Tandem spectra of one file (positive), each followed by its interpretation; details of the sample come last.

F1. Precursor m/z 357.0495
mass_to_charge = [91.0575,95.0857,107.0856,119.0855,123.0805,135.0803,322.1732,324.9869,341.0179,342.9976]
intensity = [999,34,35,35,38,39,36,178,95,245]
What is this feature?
Ranked ion formulas (unconfirmed): C15H18ClN2O2S2+ 0.08. Eluted at 8.3 min.

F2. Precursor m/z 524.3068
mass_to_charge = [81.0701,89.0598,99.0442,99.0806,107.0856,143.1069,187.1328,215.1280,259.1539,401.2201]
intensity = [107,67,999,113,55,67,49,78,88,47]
label = ["C6H9+","C4H9O2+","C5H7O2+","C6H11O+","C8H11+","C8H15O2+","C10H19O3+","C11H19O4+","C13H23O5+",""]
Best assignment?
C24H46NO11+; most likely C24H42O11 as [M+NH4]+. No structure assigned. Eluted at 8.3 min.

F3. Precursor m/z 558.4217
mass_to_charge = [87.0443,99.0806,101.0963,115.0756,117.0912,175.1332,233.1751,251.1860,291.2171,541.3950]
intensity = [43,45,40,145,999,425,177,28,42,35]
label = ["C4H7O2+","C6H11O+","C6H13O+","C6H11O2+","C6H13O2+","C9H19O3+","C12H25O4+","","C15H31O5+",""]
What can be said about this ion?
[M+NH4]+ of C27H56O10; best candidate, uncertain: PPG (9), CC(O)COC(C)COC(C)COC(C)COC(C)COC(C)COC(C)COC(C)COC(C)CO. Class: Organooxygen compounds. Eluted at 8.6 min.
Ranked candidates for C27H56O10 [M+NH4]+: PPG (9), CC(O)COC(C)COC(C)COC(C)COC(C)COC(C)COC(C)COC(C)COC(C)CO (0.67); none of these (0.33)

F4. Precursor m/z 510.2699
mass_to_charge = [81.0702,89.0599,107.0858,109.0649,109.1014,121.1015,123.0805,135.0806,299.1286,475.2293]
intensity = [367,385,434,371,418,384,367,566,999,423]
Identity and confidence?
Ranked ion formulas (unconfirmed): C26H40NO9+ 0.66. If C26H40NO9+: main product ions: 135.0806 C9H11O+, 123.0805 C8H11O+, 121.1015 C9H13+, 109.1014 C8H13+, 109.0649 C7H9O+, 107.0858 C8H11+, 89.0599 C4H9O2+, 81.0702 C6H9+. Eluted at 8.8 min.

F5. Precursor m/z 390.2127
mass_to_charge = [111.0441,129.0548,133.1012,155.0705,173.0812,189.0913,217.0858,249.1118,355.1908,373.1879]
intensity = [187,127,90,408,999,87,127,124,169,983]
label = ["C6H7O2+","C6H9O3+","C10H13+","C8H11O3+","C8H13O4+","C12H13O2+","","","",""]
Which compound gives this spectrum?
C18H32NO8+; most likely C18H28O8 as [M+NH4]+. No structure assigned. Eluted at 8.8 min.

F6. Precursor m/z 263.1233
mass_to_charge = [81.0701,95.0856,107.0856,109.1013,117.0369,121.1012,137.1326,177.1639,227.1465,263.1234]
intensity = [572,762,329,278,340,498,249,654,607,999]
label = ["C6H9+","C7H11+","C8H11+","C8H13+","C5H9OS+","C9H13+","C10H17+","C13H21+ loss of H3ClOS","C13H23OS+ loss of HCl","C13H24ClOS+ (precursor)"]
Annotation?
Best ion formula, uncertain: C13H24ClOS+. Eluted at 8.9 min.

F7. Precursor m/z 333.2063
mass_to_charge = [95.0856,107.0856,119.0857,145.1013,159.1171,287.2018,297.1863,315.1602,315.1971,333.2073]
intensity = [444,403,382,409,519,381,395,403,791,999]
label = ["C7H11+","C8H11+","C9H11+","C11H13+","C12H15+","C19H27O2+ loss of CH2O2","C20H25O2+ loss of 2 H2O","","","C20H29O4+ (precursor)"]
Annotation?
Composition C20H29O4+; not identified further. Eluted at 8.9 min.

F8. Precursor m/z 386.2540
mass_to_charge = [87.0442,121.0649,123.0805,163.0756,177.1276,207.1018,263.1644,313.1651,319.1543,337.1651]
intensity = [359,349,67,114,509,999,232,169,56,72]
label = ["C4H7O2+","C8H9O+","C8H11O+","C10H11O2+","C12H17O+ from *Cc1cc(C)c(O)c(C(C)(C)C)c1","C12H15O3+","","C16H25O6+ from *c1cc(CCC(=O)OCCOCCOCCO)cc(C)c1O","",""]
Which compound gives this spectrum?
[M+NH4]+ of C20H32O6, probably Cc1cc(CCC(=O)OCCOCCOCCO)cc(C(C)(C)C)c1O. Class: Benzene and substituted derivatives. Eluted at 8.9 min.
Ranked candidates for C20H32O6 [M+NH4]+: Cc1cc(CCC(=O)OCCOCCOCCO)cc(C(C)(C)C)c1O (0.77); none of these (0.23)

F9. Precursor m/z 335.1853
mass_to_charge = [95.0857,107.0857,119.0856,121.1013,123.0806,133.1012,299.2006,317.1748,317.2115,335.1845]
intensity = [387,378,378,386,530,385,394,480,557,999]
label = ["C7H11+","C8H11+","C9H11+","C9H13+","C8H11O+","C10H13+","","C19H25O4+ loss of H2O","","C19H27O5+ (precursor)"]
Identity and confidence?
Composition C19H27O5+; not identified further. Eluted at 9.0 min.

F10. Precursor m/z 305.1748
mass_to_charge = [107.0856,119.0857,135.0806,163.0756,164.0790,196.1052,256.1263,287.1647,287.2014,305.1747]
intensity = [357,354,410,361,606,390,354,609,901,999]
label = ["C8H11+","C9H11+","C9H11O+","C10H11O2+","","","","C18H23O3+ loss of H2O","","C18H25O4+ (precursor)"]
Identity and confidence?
Composition C18H25O4+; not identified further. Eluted at 9.0 min.

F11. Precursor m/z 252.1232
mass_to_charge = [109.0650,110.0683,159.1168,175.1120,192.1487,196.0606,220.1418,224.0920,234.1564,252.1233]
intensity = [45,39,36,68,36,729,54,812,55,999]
label = ["C7H9O+","","C12H15+ loss of CH3NO4","C12H15O+ loss of CH3NO3","","C9H10NO4+ loss of C4H8","","C11H14NO4+ loss of C2H4","","C13H18NO4+ (precursor)"]
Identity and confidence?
[M+H]+ of C13H17NO4; best candidate, uncertain: CCOC(=O)c1cc(C(=O)OCC)c(C)nc1C. Eluted at 9.1 min.
Ranked candidates for C13H17NO4 [M+H]+: CCOC(=O)c1cc(C(=O)OCC)c(C)nc1C (0.70); diethyl 2-ethylpyridine-3,5-dicarboxylate, CCOC(=O)c1cnc(CC)c(C(=O)OCC)c1 (0.08); none of these (0.22)

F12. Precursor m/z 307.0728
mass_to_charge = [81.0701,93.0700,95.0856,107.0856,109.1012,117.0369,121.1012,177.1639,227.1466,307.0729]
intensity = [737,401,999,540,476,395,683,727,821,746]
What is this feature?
By mass alone: 121.1012 C9H13+, 109.1012 C8H13+, 107.0856 C8H11+, 95.0856 C7H11+, 93.0700 C7H9+, 81.0701 C6H9+. Eluted at 9.2 min.

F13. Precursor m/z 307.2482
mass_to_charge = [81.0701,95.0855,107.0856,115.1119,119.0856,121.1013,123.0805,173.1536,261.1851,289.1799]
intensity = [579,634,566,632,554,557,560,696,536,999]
label = ["C6H9+","C7H11+","C8H11+","C7H15O+","C9H11+","C9H13+","C8H11O+","C10H21O2+","",""]
Best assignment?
C16H35O5+; most likely C16H34O5 as [M+H]+. No structure assigned. Class: Organooxygen compounds. Eluted at 9.2 min.
Ranked candidates for C16H34O5 [M+H]+: CCCCOCC(C)OCC(C)OCC(C)OCC(C)O (0.09); 2-[2-[2-(2-butoxypropoxy)propoxy]propoxy]propan-1-ol, CCCCOC(C)COC(C)COC(C)COC(C)CO (0.03); none of these (0.88)

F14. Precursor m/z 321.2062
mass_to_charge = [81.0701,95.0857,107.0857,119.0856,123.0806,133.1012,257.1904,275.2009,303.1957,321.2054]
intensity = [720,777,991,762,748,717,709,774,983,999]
label = ["C6H9+","C7H11+","C8H11+","C9H11+","C8H11O+","C10H13+","C18H25O+ loss of CH2O2 + H2O","C18H27O2+ loss of CH2O2","C19H27O3+ loss of H2O","C19H29O4+ (precursor)"]
Identity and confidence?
Composition C19H29O4+; not identified further. A better scan would help confirm this. Eluted at 9.3 min.

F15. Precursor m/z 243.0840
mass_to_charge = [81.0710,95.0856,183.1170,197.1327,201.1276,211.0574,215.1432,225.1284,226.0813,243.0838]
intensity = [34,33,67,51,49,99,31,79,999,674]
label = ["","","C14H15+ loss of COS","","","C14H11S+ loss of CH4O","","","C15H14S+•","C15H15OS+ (precursor)"]
Best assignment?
C15H15OS+; most likely C15H14OS as [M+H]+. No structure assigned. Eluted at 9.3 min.
Ranked candidates for C15H14OS [M+H]+: 9,9-dimethylthioxanthene 10-oxide, CC1(C)c2ccccc2S(=O)c2ccccc21 (0.10); 2,7-dimethyl-9H-thioxanthene 10-oxide, Cc1ccc2c(c1)Cc1cc(C)ccc1S2=O (0.07); 2-ethyl-8-methyldibenzothiophene 5-oxide, CCc1ccc2c(c1)-c1cc(C)ccc1S2=O (0.04); 1,2-dimethyl-9H-thioxanthene 10-oxide, Cc1ccc2c(c1C)Cc1ccccc1S2=O (0.04); none of these (0.75)

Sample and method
Source given for the study: environmental samples
Mass spectrometer: Q Exactive
Study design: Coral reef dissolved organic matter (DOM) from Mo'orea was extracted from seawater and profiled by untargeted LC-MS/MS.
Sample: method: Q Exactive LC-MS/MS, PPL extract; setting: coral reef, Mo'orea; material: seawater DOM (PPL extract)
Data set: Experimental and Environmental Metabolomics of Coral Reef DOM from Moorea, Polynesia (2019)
